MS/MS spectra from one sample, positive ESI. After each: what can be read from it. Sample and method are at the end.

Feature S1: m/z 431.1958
388.139: 53% [C21H21N2NaO4+•]
389.147: 100% [C21H22N2NaO4+]
431.194: 60% [C24H28N2NaO4+ precursor]
Likely formula C24H28N2O4 ([M+Na]+, ion C24H28N2NaO4+). This ion alone may not settle the call. (p = 0.82). Retention time: 8.6 min.

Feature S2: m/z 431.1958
388.139: 100% [C21H21N2NaO4+•]
389.147: 84% [C21H22N2NaO4+]
431.194: 77% [C24H28N2NaO4+ precursor]
Likely formula C24H28N2O4 ([M+Na]+, ion C24H28N2NaO4+). This ion alone may not settle the call. (p = 0.82). Retention time: 8.7 min.

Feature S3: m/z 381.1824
41.037: 17%
55.053: 27% [C4H7+]
57.069: 27% [C4H9+]
67.053: 9% [C5H7+]
69.069: 100% [C5H9+]
70.065: 9% [C4H8N+]
70.072: 40%
81.069: 11% [C6H9+]
83.085: 15% [C6H11+]
84.088: 9%
98.059: 20% [C5H8NO+]
140.069: 18% [C7H10NO2+]
159.115: 9%
160.075: 47% [C10H10NO+]
182.080: 17% [C9H12NO3+]
210.092: 7% [C14H12NO+]
225.114: 8%
240.139: 9% [C16H18NO+]
Likely formula C22H24N2O4 ([M+H]+, ion C22H25N2O4+). (p = 0.81). Retention time: 8.5 min.

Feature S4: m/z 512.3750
57.069: 37% [C4H9+]
69.069: 100% [C5H9+]
81.070: 16% [C6H9+]
83.085: 29% [C6H11+]
95.085: 13% [C7H11+]
107.085: 18% [C8H11+]
121.101: 21% [C9H13+]
125.132: 24% [C9H17+]
134.045: 25% [C4H8NO4+]
135.116: 16% [C10H15+]
145.101: 18% [C11H13+]
159.116: 28% [C12H15+]
161.133: 17% [C12H17+]
175.148: 10% [C13H19+]
253.195: 23% [C19H25+]
255.211: 11% [C19H27+]
309.258: 14% [C23H33+]
379.336: 54% [C28H43+]
Tentative composition C32H50NO4+. (p = 0.76). Retention time: 8.4 min.
Ranked candidates for C32H49NO4 [M+H]+: 0.29 1-(ergostan-3beta-yl)-aspartate, CC(C)C(C)C=CC(C)C1CCC2C3=CC=C4CC(OC(=O)C(N)CC(=O)O)CCC4(C)C3CCC21C; 0.71 something else

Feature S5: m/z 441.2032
136.075: 6% [C8H10NO+]
174.092: 7% [C11H12NO+]
182.081: 24% [C9H12NO3+]
200.109: 5%
204.065: 27% [C11H10NO3+]
218.081: 7% [C12H12NO3+]
246.112: 39% [C14H16NO3+]
260.127: 23% [C15H18NO3+]
302.175: 23% [C18H24NO3+]
337.153: 5% [C20H21N2O3+]
353.150: 100% [C20H21N2O4+]
354.155: 4%
355.165: 21% [C20H23N2O4+]
363.134: 6% [C21H19N2O4+]
366.157: 85% [C21H22N2O4+•]
381.144: 25% [C21H21N2O5+]
399.155: 37% [C21H23N2O6+]
441.198: 8% [C24H29N2O6+ precursor]
Tentative composition C24H29N2O6+. (p = 0.60). Retention time: 8.6 min.

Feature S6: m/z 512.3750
57.069: 5% [C4H9+]
69.069: 8% [C5H9+]
83.085: 5% [C6H11+]
121.101: 5% [C9H13+]
125.132: 11% [C9H17+ (piece *C(C)C=CC(C)C(C)C)]
134.045: 14% [C4H8NO4+ (piece *OC(=O)C(N)CC(=O)O)]
145.101: 5% [C11H13+]
253.195: 11% [C19H25+]
255.211: 5% [C19H27+]
295.241: 6% [C22H31+]
309.258: 6% [C23H33+]
379.336: 100% [C28H43+]
512.374: 11% [C32H50NO4+ precursor]
[M+H]+ of C32H49NO4, probably 1-(ergostan-3beta-yl)-aspartate, CC(C)C(C)C=CC(C)C1CCC2C3=CC=C4CC(OC(=O)C(N)CC(=O)O)CCC4(C)C3CCC21C. Class: Steroids and steroid derivatives. (p = 0.73). Retention time: 8.5 min.
Ranked candidates for C32H49NO4 [M+H]+: 0.73 1-(ergostan-3beta-yl)-aspartate, CC(C)C(C)C=CC(C)C1CCC2C3=CC=C4CC(OC(=O)C(N)CC(=O)O)CCC4(C)C3CCC21C; 0.27 something else

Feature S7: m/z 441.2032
182.081: 5% [C9H12NO3+]
246.112: 3% [C14H16NO3+]
260.129: 4% [C15H18NO3+]
302.175: 11% [C18H24NO3+]
353.150: 44% [C20H21N2O4+]
355.165: 17% [C20H23N2O4+]
366.157: 13% [C21H22N2O4+•]
381.145: 18% [C21H21N2O5+]
399.155: 53% [C21H23N2O6+]
441.202: 100% [C24H29N2O6+ precursor]
Tentative composition C24H29N2O6+. (p = 0.60). Retention time: 8.6 min.

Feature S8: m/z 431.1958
388.139: 58% [C21H21N2NaO4+•]
389.147: 100% [C21H22N2NaO4+]
431.194: 62% [C24H28N2NaO4+ precursor]
Likely formula C24H28N2O4 ([M+Na]+, ion C24H28N2NaO4+). This ion alone may not settle the call. (p = 0.82). Retention time: 8.6 min.

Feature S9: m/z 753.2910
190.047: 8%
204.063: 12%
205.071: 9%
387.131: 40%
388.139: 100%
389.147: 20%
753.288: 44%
Tentative formulas, best first: C38H45N2O14+, score 0.08. Retention time: 8.4 min.

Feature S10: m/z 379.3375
41.038: 17% [C3H5+]
55.054: 18% [C4H7+]
57.069: 20% [C4H9+]
67.053: 5% [C5H7+]
69.069: 100% [C5H9+]
79.054: 4% [C6H7+]
81.070: 14% [C6H9+]
83.085: 17% [C6H11+]
91.053: 5% [C7H7+]
93.069: 9% [C7H9+]
95.085: 8% [C7H11+]
105.069: 11% [C8H9+]
107.085: 6% [C8H11+]
117.070: 6% [C9H9+]
119.085: 5% [C9H11+]
131.085: 8% [C10H11+]
145.101: 9% [C11H13+]
159.116: 7% [C12H15+]
Ion formula C28H43+; adduct and structure open. Class: Steroids and steroid derivatives. A better scan would help confirm this. (p = 0.98). Retention time: 8.6 min.
Ranked candidates: 0.23 Ergosterol, CC(C)C(C)C=CC(C)C1CCC2C3=CC=C4CC(O)CCC4(C)C3CCC21C as [M+H-H2O]+; 0.07 CC(C)C(C)C=CC(C)C1CCC2C3C(O)C=C4CC(O)CCC4(C)C3CCC12C as [M+H-2H2O]+; 0.04 CC1=C(C=CC2=CCCC3(C)C2CCC3C(C)C=CC(C)C(C)C)CC(O)CC1 as [M+H-H2O]+; 0.03 ergosta-7,22-diene-3beta,6beta-diol, CC(C)C(C)C=CC(C)C1CCC2C3=CC(O)C4CC(O)CCC4(C)C3CCC21C as [M+H-2H2O]+; 0.63 something else

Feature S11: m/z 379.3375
41.038: 20% [C3H5+]
43.053: 6% [C3H7+]
55.053: 17% [C4H7+]
57.069: 25% [C4H9+]
67.053: 7% [C5H7+]
69.069: 100% [C5H9+]
79.054: 5% [C6H7+]
81.070: 13% [C6H9+]
83.085: 15% [C6H11+]
91.053: 7% [C7H7+]
93.069: 9% [C7H9+]
95.085: 9% [C7H11+]
105.069: 9% [C8H9+]
107.085: 9% [C8H11+]
117.069: 6% [C9H9+]
131.085: 8% [C10H11+]
145.101: 10% [C11H13+]
159.116: 7% [C12H15+]
Ion formula C28H43+; adduct and structure open. Class: Steroids and steroid derivatives. A better scan would help confirm this. (p = 0.98). Retention time: 8.6 min.
Ranked candidates: 0.23 Ergosterol, CC(C)C(C)C=CC(C)C1CCC2C3=CC=C4CC(O)CCC4(C)C3CCC21C as [M+H-H2O]+; 0.07 CC(C)C(C)C=CC(C)C1CCC2C3C(O)C=C4CC(O)CCC4(C)C3CCC12C as [M+H-2H2O]+; 0.04 CC1=C(C=CC2=CCCC3(C)C2CCC3C(C)C=CC(C)C(C)C)CC(O)CC1 as [M+H-H2O]+; 0.03 ergosta-7,22-diene-3beta,6beta-diol, CC(C)C(C)C=CC(C)C1CCC2C3=CC(O)C4CC(O)CCC4(C)C3CCC21C as [M+H-2H2O]+; 0.63 something else

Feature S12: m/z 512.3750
57.069: 6% [C4H9+]
69.069: 12% [C5H9+]
121.101: 5% [C9H13+]
125.132: 7% [C9H17+ (piece *C(C)C=CC(C)C(C)C)]
134.044: 12% [C4H8NO4+ (piece *OC(=O)C(N)CC(=O)O)]
253.195: 12% [C19H25+]
255.211: 5% [C19H27+]
295.242: 5% [C22H31+]
309.257: 7% [C23H33+]
379.336: 100% [C28H43+]
512.373: 11% [C32H50NO4+ precursor]
[M+H]+ of C32H49NO4, probably 1-(ergostan-3beta-yl)-aspartate, CC(C)C(C)C=CC(C)C1CCC2C3=CC=C4CC(OC(=O)C(N)CC(=O)O)CCC4(C)C3CCC21C. Class: Steroids and steroid derivatives. (p = 0.73). Retention time: 8.5 min.
Ranked candidates for C32H49NO4 [M+H]+: 0.73 1-(ergostan-3beta-yl)-aspartate, CC(C)C(C)C=CC(C)C1CCC2C3=CC=C4CC(OC(=O)C(N)CC(=O)O)CCC4(C)C3CCC21C; 0.27 something else

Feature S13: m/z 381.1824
41.038: 29% [C3H5+]
55.054: 19% [C4H7+]
56.057: 12%
57.069: 25% [C4H9+]
69.069: 100% [C5H9+]
70.065: 19% [C4H8N+]
70.073: 35%
95.084: 8% [C7H11+]
98.059: 13% [C5H8NO+]
105.069: 12% [C8H9+]
107.085: 7% [C8H11+]
125.023: 12% [C6H5O3+]
140.070: 13% [C7H10NO2+]
160.076: 55% [C10H10NO+]
164.071: 7% [C9H10NO2+]
182.081: 22% [C9H12NO3+]
225.115: 8%
240.137: 11% [C16H18NO+]
Likely formula C22H24N2O4 ([M+H]+, ion C22H25N2O4+). (p = 0.80). Retention time: 8.4 min.

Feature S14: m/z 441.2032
182.081: 5% [C9H12NO3+]
246.111: 4% [C14H16NO3+]
260.129: 3% [C15H18NO3+]
302.175: 9% [C18H24NO3+]
353.149: 41% [C20H21N2O4+]
354.153: 2%
355.165: 18% [C20H23N2O4+]
366.157: 6% [C21H22N2O4+•]
381.143: 14% [C21H21N2O5+]
399.155: 40% [C21H23N2O6+]
441.202: 100% [C24H29N2O6+ precursor]
Tentative composition C24H29N2O6+. (p = 0.60). Retention time: 8.6 min.

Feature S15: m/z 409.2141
98.059: 10% [C5H8NO+]
140.070: 13% [C7H10NO2+]
148.076: 16% [C9H10NO+]
160.076: 100% [C10H10NO+]
162.090: 5% [C10H12NO+]
182.081: 25% [C9H12NO3+]
184.076: 11% [C12H10NO+]
190.086: 13% [C11H12NO2+]
192.066: 8%
210.092: 5% [C14H12NO+]
212.107: 5% [C14H14NO+]
214.123: 7% [C14H16NO+]
226.122: 35% [C15H16NO+]
238.122: 6% [C16H16NO+]
266.118: 8% [C17H16NO2+]
279.150: 7% [C18H19N2O+]
307.145: 18% [C19H19N2O2+]
349.155: 9% [C21H21N2O3+]
Likely formula C24H28N2O4 ([M+H]+, ion C24H29N2O4+). (p = 0.88). Retention time: 8.6 min.

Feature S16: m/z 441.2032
98.059: 5% [C5H8NO+]
125.023: 5% [C6H5O3+]
136.075: 7% [C8H10NO+]
140.070: 6% [C7H10NO2+]
159.069: 5%
160.076: 24% [C10H10NO+]
174.092: 7% [C11H12NO+]
182.081: 27% [C9H12NO3+]
184.077: 5%
185.083: 6%
200.071: 7% [C12H10NO2+]
200.107: 7% [C13H14NO+]
204.065: 100% [C11H10NO3+]
214.122: 5% [C14H16NO+]
218.081: 6% [C12H12NO3+]
226.123: 13% [C15H16NO+]
242.116: 9% [C15H16NO2+]
366.158: 7%
Likely formula C24H28N2O6 ([M+H]+, ion C24H29N2O6+). (p = 0.82). Retention time: 8.6 min.

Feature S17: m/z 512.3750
57.069: 40% [C4H9+]
69.069: 100% [C5H9+]
81.070: 12% [C6H9+]
83.085: 43% [C6H11+]
95.085: 11% [C7H11+]
107.085: 14% [C8H11+]
121.101: 23% [C9H13+]
125.132: 24% [C9H17+]
134.045: 33% [C4H8NO4+]
135.116: 15% [C10H15+]
145.101: 20% [C11H13+]
159.117: 29% [C12H15+]
161.132: 13% [C12H17+]
173.132: 13% [C13H17+]
253.195: 32% [C19H25+]
255.212: 13%
309.258: 12% [C23H33+]
379.336: 67% [C28H43+]
Tentative composition C32H50NO4+. (p = 0.76). Retention time: 8.5 min.
Ranked candidates for C32H49NO4 [M+H]+: 0.29 1-(ergostan-3beta-yl)-aspartate, CC(C)C(C)C=CC(C)C1CCC2C3=CC=C4CC(OC(=O)C(N)CC(=O)O)CCC4(C)C3CCC21C; 0.71 something else

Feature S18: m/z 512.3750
57.069: 9% [C4H9+]
69.069: 11% [C5H9+]
83.085: 6% [C6H11+]
121.101: 6% [C9H13+]
125.132: 8% [C9H17+ (piece *C(C)C=CC(C)C(C)C)]
134.045: 20% [C4H8NO4+ (piece *OC(=O)C(N)CC(=O)O)]
159.117: 4% [C12H15+]
253.195: 11% [C19H25+]
255.211: 7% [C19H27+]
271.241: 5% [C20H31+]
295.243: 5% [C22H31+]
309.258: 7% [C23H33+]
379.336: 100% [C28H43+]
512.373: 15% [C32H50NO4+ precursor]
[M+H]+ of C32H49NO4, probably 1-(ergostan-3beta-yl)-aspartate, CC(C)C(C)C=CC(C)C1CCC2C3=CC=C4CC(OC(=O)C(N)CC(=O)O)CCC4(C)C3CCC21C. Class: Steroids and steroid derivatives. (p = 0.73). Retention time: 8.4 min.
Ranked candidates for C32H49NO4 [M+H]+: 0.73 1-(ergostan-3beta-yl)-aspartate, CC(C)C(C)C=CC(C)C1CCC2C3=CC=C4CC(OC(=O)C(N)CC(=O)O)CCC4(C)C3CCC21C; 0.27 something else

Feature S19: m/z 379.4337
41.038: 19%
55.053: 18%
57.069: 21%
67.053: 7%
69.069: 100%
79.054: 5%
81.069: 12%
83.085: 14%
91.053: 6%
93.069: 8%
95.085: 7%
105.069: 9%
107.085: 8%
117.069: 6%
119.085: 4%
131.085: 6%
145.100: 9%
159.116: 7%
Tentative formulas, best first: C27H55+, score 0.51. Top candidate: [M+H]+ of C27H54. Assuming C27H55+: main product ions: 83.085 C6H11+, 69.069 C5H9+, 57.069 C4H9+, 55.053 C4H7+, 41.038 C3H5+. Retention time: 8.5 min.

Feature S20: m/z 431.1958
70.072: 4%
107.011: 6%
120.017: 7%
135.004: 7% [C5H4NaO3+]
148.012: 32% [C6H5NaO3+•]
184.076: 4%
190.047: 62% [C8H9NNaO3+]
204.063: 100% [C9H11NNaO3+]
205.070: 8%
207.065: 12% [C11H11O4+]
226.122: 4% [C15H16NO+]
373.114: 4% [C20H18N2NaO4+]
388.140: 24% [C21H21N2NaO4+•]
389.147: 18% [C21H22N2NaO4+]
Likely formula C24H28N2O4 ([M+Na]+, ion C24H28N2NaO4+). This ion alone may not settle the call. (p = 0.82). Retention time: 8.6 min.

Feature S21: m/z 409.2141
98.059: 10% [C5H8NO+]
140.070: 12% [C7H10NO2+]
148.075: 14% [C9H10NO+]
160.076: 100% [C10H10NO+]
162.091: 6% [C10H12NO+]
182.081: 25% [C9H12NO3+]
184.076: 13% [C12H10NO+]
190.086: 15% [C11H12NO2+]
192.066: 9% [C10H10NO3+]
212.107: 5% [C14H14NO+]
214.123: 6% [C14H16NO+]
226.122: 40% [C15H16NO+]
237.103: 6% [C15H13N2O+]
238.122: 7% [C16H16NO+]
266.118: 11% [C17H16NO2+]
279.149: 9% [C18H19N2O+]
307.145: 19% [C19H19N2O2+]
349.154: 9% [C21H21N2O3+]
Likely formula C24H28N2O4 ([M+H]+, ion C24H29N2O4+). (p = 0.88). Retention time: 8.6 min.

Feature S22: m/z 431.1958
107.011: 4% [C4H4NaO2+]
120.017: 7%
148.012: 17% [C6H5NaO3+•]
190.047: 44% [C8H9NNaO3+]
203.055: 5%
204.063: 100% [C9H11NNaO3+]
205.068: 13%
207.064: 14% [C11H11O4+]
214.045: 4%
226.123: 8% [C15H16NO+]
249.064: 5%
388.138: 18% [C21H21N2NaO4+•]
389.147: 10% [C21H22N2NaO4+]
Likely formula C24H28N2O4 ([M+Na]+, ion C24H28N2NaO4+). This ion alone may not settle the call. (p = 0.82). Retention time: 8.7 min.

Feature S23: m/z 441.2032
174.092: 7% [C11H12NO+]
182.081: 20% [C9H12NO3+]
204.065: 29% [C11H10NO3+]
215.131: 7%
242.116: 6% [C15H16NO2+]
246.112: 31% [C14H16NO3+]
260.127: 28% [C15H18NO3+]
261.136: 7%
296.094: 7%
302.177: 15% [C21H22N2+•]
337.154: 11% [C20H21N2O3+]
353.149: 100% [C20H21N2O4+]
355.164: 36% [C20H23N2O4+]
363.134: 8% [C21H19N2O4+]
366.157: 65% [C21H22N2O4+•]
381.146: 15% [C21H21N2O5+]
399.154: 25% [C21H23N2O6+]
441.202: 10% [C24H29N2O6+ precursor]
Likely formula C24H28N2O6 ([M+H]+, ion C24H29N2O6+). (p = 0.82). Retention time: 8.6 min.

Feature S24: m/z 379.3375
41.038: 18% [C3H5+]
55.054: 14% [C4H7+]
57.069: 16% [C4H9+]
67.054: 5% [C5H7+]
69.069: 100% [C5H9+]
81.070: 12% [C6H9+]
83.085: 15% [C6H11+]
91.054: 6% [C7H7+]
93.070: 10% [C7H9+]
95.085: 7% [C7H11+]
105.070: 11% [C8H9+]
107.085: 7% [C8H11+]
131.085: 8% [C10H11+]
145.101: 9% [C11H13+]
159.117: 8% [C12H15+]
Ion formula C28H43+; adduct and structure open. A better scan would help confirm this. (p = 0.98). Retention time: 8.7 min.
Ranked candidates: 0.23 Ergosterol, CC(C)C(C)C=CC(C)C1CCC2C3=CC=C4CC(O)CCC4(C)C3CCC21C as [M+H-H2O]+; 0.07 CC(C)C(C)C=CC(C)C1CCC2C3C(O)C=C4CC(O)CCC4(C)C3CCC12C as [M+H-2H2O]+; 0.04 CC1=C(C=CC2=CCCC3(C)C2CCC3C(C)C=CC(C)C(C)C)CC(O)CC1 as [M+H-H2O]+; 0.03 ergosta-7,22-diene-3beta,6beta-diol, CC(C)C(C)C=CC(C)C1CCC2C3=CC(O)C4CC(O)CCC4(C)C3CCC21C as [M+H-2H2O]+; 0.63 something else

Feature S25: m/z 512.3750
57.069: 6% [C4H9+]
69.069: 12% [C5H9+]
83.085: 5% [C6H11+]
121.101: 5% [C9H13+]
125.132: 9% [C9H17+ (piece *C(C)C=CC(C)C(C)C)]
134.045: 19% [C4H8NO4+ (piece *OC(=O)C(N)CC(=O)O)]
145.100: 4% [C11H13+]
159.116: 4% [C12H15+]
253.195: 11% [C19H25+]
255.211: 9% [C19H27+]
295.242: 5% [C22H31+]
309.258: 8% [C23H33+]
379.336: 100% [C28H43+]
512.374: 15% [C32H50NO4+ precursor]
[M+H]+ of C32H49NO4, probably 1-(ergostan-3beta-yl)-aspartate, CC(C)C(C)C=CC(C)C1CCC2C3=CC=C4CC(OC(=O)C(N)CC(=O)O)CCC4(C)C3CCC21C. Class: Steroids and steroid derivatives. (p = 0.73). Retention time: 8.4 min.
Ranked candidates for C32H49NO4 [M+H]+: 0.73 1-(ergostan-3beta-yl)-aspartate, CC(C)C(C)C=CC(C)C1CCC2C3=CC=C4CC(OC(=O)C(N)CC(=O)O)CCC4(C)C3CCC21C; 0.27 something else

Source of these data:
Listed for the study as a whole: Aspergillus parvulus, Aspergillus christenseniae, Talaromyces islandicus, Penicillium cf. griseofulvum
MS platform: 6545 Q-TOF LC/MS
Data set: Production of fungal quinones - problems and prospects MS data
